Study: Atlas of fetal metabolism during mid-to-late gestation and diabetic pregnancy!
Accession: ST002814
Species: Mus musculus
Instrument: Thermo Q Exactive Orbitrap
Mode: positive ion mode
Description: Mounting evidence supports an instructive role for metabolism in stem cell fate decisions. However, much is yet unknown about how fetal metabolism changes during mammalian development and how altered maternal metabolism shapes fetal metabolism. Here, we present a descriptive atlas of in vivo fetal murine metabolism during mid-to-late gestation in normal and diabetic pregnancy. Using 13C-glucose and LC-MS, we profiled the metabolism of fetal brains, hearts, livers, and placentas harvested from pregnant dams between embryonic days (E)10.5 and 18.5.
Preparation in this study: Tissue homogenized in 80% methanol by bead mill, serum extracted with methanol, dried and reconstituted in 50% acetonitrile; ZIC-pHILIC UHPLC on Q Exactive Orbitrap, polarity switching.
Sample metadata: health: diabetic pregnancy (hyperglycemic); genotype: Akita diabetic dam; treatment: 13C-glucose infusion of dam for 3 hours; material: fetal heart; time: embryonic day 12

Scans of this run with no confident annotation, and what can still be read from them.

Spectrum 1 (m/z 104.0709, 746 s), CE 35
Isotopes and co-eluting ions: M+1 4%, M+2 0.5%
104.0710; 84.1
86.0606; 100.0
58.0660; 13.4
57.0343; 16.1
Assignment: Tentatively 3-aminoisobutanoic acid, CC(CN)C(=O)O (C4H9NO2, [M+H]+).
Peak assignments: 57.0343 C3H5O+ (loss of CH5NO); 58.0660 C3H8N+ (loss of CH2O2); 86.0606 C4H8NO+ (loss of H2O); 104.0710 C4H10NO2+ precursor
Possible structures for C4H9NO2 [M+H]+ (probability): 3-aminoisobutanoic acid, CC(CN)C(=O)O 62%; something else 38%

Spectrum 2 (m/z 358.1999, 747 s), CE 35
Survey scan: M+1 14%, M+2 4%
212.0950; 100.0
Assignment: Formula: undetermined. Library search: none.

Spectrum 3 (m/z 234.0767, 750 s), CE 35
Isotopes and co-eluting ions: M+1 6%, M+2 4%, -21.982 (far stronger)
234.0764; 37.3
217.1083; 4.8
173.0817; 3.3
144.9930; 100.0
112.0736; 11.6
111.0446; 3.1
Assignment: Tentatively C[N+](C)(CCO)CCCS(=O)(=O)[O-] (C7H17NO4S, [M+Na]+).
Peak assignments: 112.0736 C4H11NNaO+ (loss of C3H6O3S); 144.9930 C3H6NaO3S+ (loss of C4H11NO); 234.0764 C7H17NNaO4S+ precursor
Possible structures for C7H17NO4S [M+Na]+ (probability): C[N+](C)(CCO)CCCS(=O)(=O)[O-] 59%; something else 41%

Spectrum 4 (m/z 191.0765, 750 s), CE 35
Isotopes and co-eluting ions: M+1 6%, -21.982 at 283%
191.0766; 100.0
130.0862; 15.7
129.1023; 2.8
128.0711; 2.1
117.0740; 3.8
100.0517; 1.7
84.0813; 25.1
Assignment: Formula: undetermined. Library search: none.

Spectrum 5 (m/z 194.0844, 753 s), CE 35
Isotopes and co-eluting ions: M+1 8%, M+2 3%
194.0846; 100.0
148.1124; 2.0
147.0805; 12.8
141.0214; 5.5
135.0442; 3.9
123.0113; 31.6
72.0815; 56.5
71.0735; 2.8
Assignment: Ion formula probably C7H16NO3S+.
Peak assignments: 72.0815 C4H10N+ (loss of C3H6O3S); 123.0113 C3H7O3S+ (loss of C4H9N); 194.0846 C7H16NO3S+ precursor

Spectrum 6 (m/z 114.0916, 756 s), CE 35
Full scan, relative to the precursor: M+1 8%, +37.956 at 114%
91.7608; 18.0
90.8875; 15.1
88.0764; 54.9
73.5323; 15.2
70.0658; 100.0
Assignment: The ion is C6H12NO+.
Peak assignments: 70.0658 C4H8N+ (loss of C2H4O); 88.0764 C4H10NO+ (loss of C2H2)
Possible structures for C6H11NO [M+H]+ (probability): 2,4,5-trimethyl-2,5-dihydro-1,3-oxazole, CC1=NC(C)OC1C 26%; something else 74%

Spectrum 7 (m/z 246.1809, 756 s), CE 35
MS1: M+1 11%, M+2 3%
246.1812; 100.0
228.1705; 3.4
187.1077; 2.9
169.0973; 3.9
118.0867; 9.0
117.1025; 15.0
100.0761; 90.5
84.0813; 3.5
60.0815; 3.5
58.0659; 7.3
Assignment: C11H24N3O3+; most likely C11H24N3O3 as [M]+. No structure assigned. Class: Carboxylic acids and derivatives.
Peak assignments: 58.0659 C3H8N+ (loss of C8H16N2O3); 100.0761 C5H10NO+ (loss of C6H14N2O2); 117.1025 C5H13N2O+ (loss of C6H11NO2); 118.0867 C5H12NO2+ (loss of C6H12N2O); 169.0973 C8H13N2O2+ (loss of C3H11NO); 246.1812 C11H24N3O3+ precursor
Possible structures for C11H24N3O3 [M]+ (probability): C[N+](C)(C)CC(=O)NCCCCC(N)C(=O)O 22%; C[N+](C)(C)CC(=O)NC(CCCCN)C(=O)O (in silico) 12%; something else 66%

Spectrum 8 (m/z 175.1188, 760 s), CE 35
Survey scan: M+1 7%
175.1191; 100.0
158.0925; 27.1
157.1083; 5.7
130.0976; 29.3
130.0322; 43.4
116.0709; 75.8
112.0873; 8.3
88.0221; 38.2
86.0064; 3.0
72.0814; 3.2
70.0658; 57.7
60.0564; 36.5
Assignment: Tentatively Arginine, NC(N)=NCCCC(N)C(=O)O (C6H14N4O2, [M+H]+).
Peak assignments: 70.0658 C4H8N+ (loss of C2H7N3O2); 72.0814 C4H10N+ (loss of C2H5N3O2); 112.0873 C5H10N3+ (loss of CH5NO2); 116.0709 C5H10NO2+ (loss of CH5N3); 130.0976 C5H12N3O+ (loss of CH3NO); 157.1083 C6H13N4O+ (loss of H2O); 158.0925 C6H12N3O2+ (loss of NH3); 175.1191 C6H15N4O2+ precursor
Possible structures for C6H14N4O2 [M+H]+ (probability): Arginine, NC(N)=NCCCC(N)C(=O)O 69%; something else 31%

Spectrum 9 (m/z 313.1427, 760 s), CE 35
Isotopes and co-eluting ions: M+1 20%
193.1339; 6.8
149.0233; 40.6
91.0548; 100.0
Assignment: [M+H]+ of C19H20O4; probably Benzyl butyl phthalate, CCCCOC(=O)c1ccccc1C(=O)OCc1ccccc1 or a near isomer. Class: Benzene and substituted derivatives.
Peak assignments: 91.0548 C7H7+; 149.0233 C8H5O3+ (loss of C11H16O)
Possible structures for C19H20O4 [M+H]+ (probability): Benzyl butyl phthalate, CCCCOC(=O)c1ccccc1C(=O)OCc1ccccc1 86%; something else 14%

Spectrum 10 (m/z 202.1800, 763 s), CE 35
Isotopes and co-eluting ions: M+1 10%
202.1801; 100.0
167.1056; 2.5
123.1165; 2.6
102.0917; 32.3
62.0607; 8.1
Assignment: Likely 4-Hydroxy-1-(2-hydroxyethyl)-2,2,6,6-tetramethylpiperidine, CC1(C)CC(O)CC(C)(C)N1CCO (C11H23NO2, [M+H]+).
Peak assignments: 62.0607 C2H8NO+ (loss of C9H16O); 102.0917 C5H12NO+ (loss of C6H12O); 123.1165 C9H15+ (loss of C2H9NO2); 202.1801 C11H24NO2+ precursor
Possible structures for C11H23NO2 [M+H]+ (probability): 4-Hydroxy-1-(2-hydroxyethyl)-2,2,6,6-tetramethylpiperidine, CC1(C)CC(O)CC(C)(C)N1CCO 78%; 1-(2-hydroxyethyl)-2,2,5,6-tetramethylpiperidin-4-ol, CC1C(O)CC(C)(C)N(CCO)C1C 4%; 1-(2-hydroxyethyl)-2,2,5,5-tetramethylpiperidin-4-ol, CC1(C)CN(CCO)C(C)(C)CC1O 4%; something else 14%

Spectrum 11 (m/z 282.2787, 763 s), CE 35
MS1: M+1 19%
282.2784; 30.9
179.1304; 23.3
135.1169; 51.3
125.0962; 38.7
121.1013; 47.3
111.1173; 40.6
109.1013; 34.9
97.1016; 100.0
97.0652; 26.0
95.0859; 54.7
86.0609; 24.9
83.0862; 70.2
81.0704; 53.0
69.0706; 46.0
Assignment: C18H36NO+; most likely C18H35NO as [M+H]+. No structure assigned.
Peak assignments: 69.0706 C5H9+; 81.0704 C6H9+; 83.0862 C6H11+ (loss of C12H25NO); 86.0609 C4H8NO+ (loss of C14H28); 95.0859 C7H11+ (loss of C11H25NO); 97.0652 C6H9O+ (loss of C12H27N); 97.1016 C7H13+ (loss of C11H23NO); 109.1013 C8H13+ (loss of C10H23NO); 111.1173 C8H15+ (loss of C10H21NO); 121.1013 C9H13+ (loss of C9H23NO); 125.0962 C8H13O+ (loss of C10H23N); 135.1169 C10H15+ (loss of C8H21NO); 282.2784 C18H36NO+ precursor

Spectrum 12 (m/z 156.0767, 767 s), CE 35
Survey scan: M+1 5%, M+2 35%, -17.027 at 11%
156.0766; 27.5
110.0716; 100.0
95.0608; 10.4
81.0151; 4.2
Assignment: C6H10N3O2+; most likely C6H9N3O2 as [M+H]+. No structure assigned.
Peak assignments: 95.0608 C5H7N2+ (loss of CH3NO2); 110.0716 C5H8N3+ (loss of CH2O2); 156.0766 C6H10N3O2+ precursor
Possible structures for C6H9N3O2 [M+H]+ (probability): histidine, NC(Cc1c[nH]cn1)C(=O)O 33%; 3-(1-Pyrazolyl)-alanine, NC(Cn1cccn1)C(=O)O 5%; Cc1ncc(N)n1CC(=O)O (in silico) 4%; something else 58%

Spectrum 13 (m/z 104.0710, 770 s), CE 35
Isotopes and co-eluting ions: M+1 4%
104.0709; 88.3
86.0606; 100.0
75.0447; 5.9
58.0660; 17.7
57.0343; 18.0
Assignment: Tentatively 3-aminoisobutanoic acid, CC(CN)C(=O)O (C4H9NO2, [M+H]+).
Peak assignments: 57.0343 C3H5O+ (loss of CH5NO); 58.0660 C3H8N+ (loss of CH2O2); 75.0447 C3H7O2+ (loss of CH3N); 86.0606 C4H8NO+ (loss of H2O); 104.0709 C4H10NO2+ precursor
Possible structures for C4H9NO2 [M+H]+ (probability): 3-aminoisobutanoic acid, CC(CN)C(=O)O 62%; something else 38%

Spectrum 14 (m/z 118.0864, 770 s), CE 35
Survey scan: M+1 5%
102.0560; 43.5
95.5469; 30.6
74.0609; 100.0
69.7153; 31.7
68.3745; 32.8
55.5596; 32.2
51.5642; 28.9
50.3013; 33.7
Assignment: The ion is C5H12NO2+. Much of the strong signal is not assigned to this ion.

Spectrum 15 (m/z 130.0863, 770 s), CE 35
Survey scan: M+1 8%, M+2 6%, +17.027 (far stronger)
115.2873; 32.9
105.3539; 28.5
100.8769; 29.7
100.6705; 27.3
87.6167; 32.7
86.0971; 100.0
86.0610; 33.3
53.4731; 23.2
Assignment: The ion is C6H12NO2+. Much of the strong signal is not assigned to this ion.

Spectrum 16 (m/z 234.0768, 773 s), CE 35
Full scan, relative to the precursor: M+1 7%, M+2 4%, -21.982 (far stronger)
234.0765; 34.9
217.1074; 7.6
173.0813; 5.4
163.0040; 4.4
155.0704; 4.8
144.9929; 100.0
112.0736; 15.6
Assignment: Tentatively C[N+](C)(CCO)CCCS(=O)(=O)[O-] (C7H17NO4S, [M+Na]+).
Peak assignments: 112.0736 C4H11NNaO+ (loss of C3H6O3S); 144.9929 C3H6NaO3S+ (loss of C4H11NO); 163.0040 C3H8NaO4S+ (loss of C4H9N); 234.0765 C7H17NNaO4S+ precursor
Possible structures for C7H17NO4S [M+Na]+ (probability): C[N+](C)(CCO)CCCS(=O)(=O)[O-] 58%; something else 42%

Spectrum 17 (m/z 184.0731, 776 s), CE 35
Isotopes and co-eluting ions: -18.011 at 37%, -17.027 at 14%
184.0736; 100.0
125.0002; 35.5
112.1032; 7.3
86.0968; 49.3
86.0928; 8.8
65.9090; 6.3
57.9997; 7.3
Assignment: Ion formula probably C5H15NO4P+.
Peak assignments: 86.0968 C5H12N+ (loss of H3PO4); 125.0002 C2H6O4P+ (loss of C3H9N); 184.0736 C5H15NO4P+ precursor

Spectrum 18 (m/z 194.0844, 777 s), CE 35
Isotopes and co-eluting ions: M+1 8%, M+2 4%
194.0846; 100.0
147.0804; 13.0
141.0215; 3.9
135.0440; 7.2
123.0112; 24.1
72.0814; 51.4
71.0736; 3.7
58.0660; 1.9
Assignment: Ion formula probably C7H16NO3S+.
Peak assignments: 72.0814 C4H10N+ (loss of C3H6O3S); 123.0112 C3H7O3S+ (loss of C4H9N); 194.0846 C7H16NO3S+ precursor

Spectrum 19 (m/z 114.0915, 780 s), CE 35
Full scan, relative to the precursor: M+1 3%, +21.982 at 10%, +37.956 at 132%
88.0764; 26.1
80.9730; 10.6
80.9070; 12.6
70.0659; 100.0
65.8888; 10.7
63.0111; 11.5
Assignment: C6H12NO+; most likely C6H11NO as [M+H]+. No structure assigned.
Peak assignments: 70.0659 C4H8N+ (loss of C2H4O); 88.0764 C4H10NO+ (loss of C2H2)
Possible structures for C6H11NO [M+H]+ (probability): 2,4,5-trimethyl-2,5-dihydro-1,3-oxazole, CC1=NC(C)OC1C 28%; something else 72%

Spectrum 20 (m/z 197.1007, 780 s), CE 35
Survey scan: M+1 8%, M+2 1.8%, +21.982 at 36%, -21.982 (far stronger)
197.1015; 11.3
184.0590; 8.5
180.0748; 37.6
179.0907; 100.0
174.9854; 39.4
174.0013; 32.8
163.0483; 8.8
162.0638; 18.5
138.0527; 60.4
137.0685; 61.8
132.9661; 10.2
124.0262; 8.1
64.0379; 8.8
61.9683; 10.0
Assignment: Likely Arginine, NC(N)=NCCCC(N)C(=O)O (C6H14N4O2, [M+Na]+). Class: Carboxylic acids and derivatives.
Peak assignments: 137.0685 C5H10N2NaO+ (loss of CH4N2O); 138.0527 C5H9NNaO2+ (loss of CH5N3); 179.0907 C6H12N4NaO+ (loss of H2O); 180.0748 C6H11N3NaO2+ (loss of NH3); 197.1015 C6H14N4NaO2+ precursor
Possible structures for C6H14N4O2 [M+Na]+ (probability): Arginine, NC(N)=NCCCC(N)C(=O)O 89%; something else 11%

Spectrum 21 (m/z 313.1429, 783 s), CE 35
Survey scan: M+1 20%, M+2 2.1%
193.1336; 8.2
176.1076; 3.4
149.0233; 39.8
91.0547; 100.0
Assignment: [M+H]+ of C19H20O4; probably Benzyl butyl phthalate, CCCCOC(=O)c1ccccc1C(=O)OCc1ccccc1 or a near isomer.
Peak assignments: 91.0547 C7H7+; 149.0233 C8H5O3+ (loss of C11H16O)
Possible structures for C19H20O4 [M+H]+ (probability): Benzyl butyl phthalate, CCCCOC(=O)c1ccccc1C(=O)OCc1ccccc1 86%; something else 14%

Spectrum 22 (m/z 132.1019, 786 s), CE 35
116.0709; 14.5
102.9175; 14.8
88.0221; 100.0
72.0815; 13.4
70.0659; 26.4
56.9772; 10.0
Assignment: Ion formula probably C6H14NO2+. Much of the strong signal is not assigned to this ion. The spectrum may be mixed.

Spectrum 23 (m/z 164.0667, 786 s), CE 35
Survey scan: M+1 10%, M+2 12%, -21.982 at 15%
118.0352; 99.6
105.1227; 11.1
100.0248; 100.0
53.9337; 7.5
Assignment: Likely magnesium adduct ion: MgC6H10N3O+. A better scan would help confirm this.

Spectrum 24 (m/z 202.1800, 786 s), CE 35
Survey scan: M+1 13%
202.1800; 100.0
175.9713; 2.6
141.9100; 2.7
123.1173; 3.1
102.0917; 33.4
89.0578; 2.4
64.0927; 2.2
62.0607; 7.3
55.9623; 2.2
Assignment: Likely 4-Hydroxy-1-(2-hydroxyethyl)-2,2,6,6-tetramethylpiperidine, CC1(C)CC(O)CC(C)(C)N1CCO (C11H23NO2, [M+H]+).
Peak assignments: 62.0607 C2H8NO+ (loss of C9H16O); 102.0917 C5H12NO+ (loss of C6H12O); 123.1173 C9H15+ (loss of C2H9NO2); 202.1800 C11H24NO2+ precursor
Possible structures for C11H23NO2 [M+H]+ (probability): 4-Hydroxy-1-(2-hydroxyethyl)-2,2,6,6-tetramethylpiperidine, CC1(C)CC(O)CC(C)(C)N1CCO 76%; 1-(2-hydroxyethyl)-2,2,5,6-tetramethylpiperidin-4-ol, CC1C(O)CC(C)(C)N(CCO)C1C 4%; 1-(2-hydroxyethyl)-2,2,5,5-tetramethylpiperidin-4-ol, CC1(C)CN(CCO)C(C)(C)CC1O 4%; something else 16%

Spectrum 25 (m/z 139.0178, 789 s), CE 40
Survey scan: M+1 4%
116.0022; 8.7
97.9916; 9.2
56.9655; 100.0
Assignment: Likely calcium adduct ion: CaC4H7N2O+. A better scan would help confirm this.

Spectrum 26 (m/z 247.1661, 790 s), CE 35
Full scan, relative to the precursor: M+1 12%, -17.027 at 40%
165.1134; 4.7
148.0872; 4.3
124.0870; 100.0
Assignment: Ion formula probably C12H19N6+.
Peak assignments: 124.0870 C6H10N3+ (loss of C6H9N3); 148.0872 C8H10N3+ (loss of C4H9N3); 165.1134 C8H13N4+ (loss of C4H6N2)

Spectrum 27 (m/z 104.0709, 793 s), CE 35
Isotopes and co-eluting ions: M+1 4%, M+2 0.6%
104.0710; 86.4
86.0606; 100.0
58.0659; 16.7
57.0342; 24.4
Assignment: Tentatively 3-aminoisobutanoic acid, CC(CN)C(=O)O (C4H9NO2, [M+H]+).
Peak assignments: 57.0342 C3H5O+ (loss of CH5NO); 58.0659 C3H8N+ (loss of CH2O2); 86.0606 C4H8NO+ (loss of H2O); 104.0710 C4H10NO2+ precursor
Possible structures for C4H9NO2 [M+H]+ (probability): 3-aminoisobutanoic acid, CC(CN)C(=O)O 62%; something else 38%

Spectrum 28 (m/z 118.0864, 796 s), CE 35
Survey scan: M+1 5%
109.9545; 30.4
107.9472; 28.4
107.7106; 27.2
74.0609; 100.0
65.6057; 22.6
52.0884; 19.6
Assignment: The ion is C5H12NO2+. Much of the strong signal is not assigned to this ion.

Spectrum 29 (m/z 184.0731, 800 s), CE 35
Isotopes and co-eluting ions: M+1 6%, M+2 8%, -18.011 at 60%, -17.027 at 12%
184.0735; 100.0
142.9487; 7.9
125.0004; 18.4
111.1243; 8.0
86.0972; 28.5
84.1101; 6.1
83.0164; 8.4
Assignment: The ion is C5H15NO4P+. A better scan would help confirm this.
Peak assignments: 86.0972 C5H12N+ (loss of H3PO4); 125.0004 C2H6O4P+ (loss of C3H9N); 184.0735 C5H15NO4P+ precursor
